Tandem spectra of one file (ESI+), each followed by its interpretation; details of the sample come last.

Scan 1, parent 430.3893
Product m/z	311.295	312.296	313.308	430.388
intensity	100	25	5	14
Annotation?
Tentatively bis(2-hydroxyethyl)-methyl-(2-octadecanoyloxyethyl)azanium, CCCCCCCCCCCCCCCCCC(=O)OCC[N+](C)(CCO)CCO or a related isomer (C25H52NO4, [M]+). Observed at 7.4 min.
Ranked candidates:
bis(2-hydroxyethyl)-methyl-(2-octadecanoyloxyethyl)azanium, CCCCCCCCCCCCCCCCCC(=O)OCC[N+](C)(CCO)CCO as [M]+ (0.62)
2-(2-prop-2-enoxyethoxy)ethyl octadecanoate, C=CCOCCOCCOC(=O)CCCCCCCCCCCCCCCCC as [M+NH4]+ (0.04)
2-[2-[2-(methylamino)ethoxy]ethoxy]ethyl octadecanoate, CCCCCCCCCCCCCCCCCC(=O)OCCOCCOCCNC as [M+H]+ (0.03)
other (0.31)
Peak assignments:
430.388: C25H52NO4+ precursor
311.295: C20H39O2+

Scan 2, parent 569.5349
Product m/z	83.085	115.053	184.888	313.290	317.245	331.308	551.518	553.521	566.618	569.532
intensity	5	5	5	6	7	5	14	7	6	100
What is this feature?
Reads as inorganic or metal-containing ion. This scan alone may not settle the call. Observed at 8.4 min.

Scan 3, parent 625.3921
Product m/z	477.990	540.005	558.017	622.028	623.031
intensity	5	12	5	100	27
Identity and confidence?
Best ion formula, uncertain: C34H57O10+. This spectrum alone may not be enough to confirm it. Some main peaks are unassigned, so the spectrum may be mixed. Observed at 6.8 min.

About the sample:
Acquired on: maXis
This injection: run type: blank
Data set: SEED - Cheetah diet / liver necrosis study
Keywords: cheetah, liver, diet, food, fecal
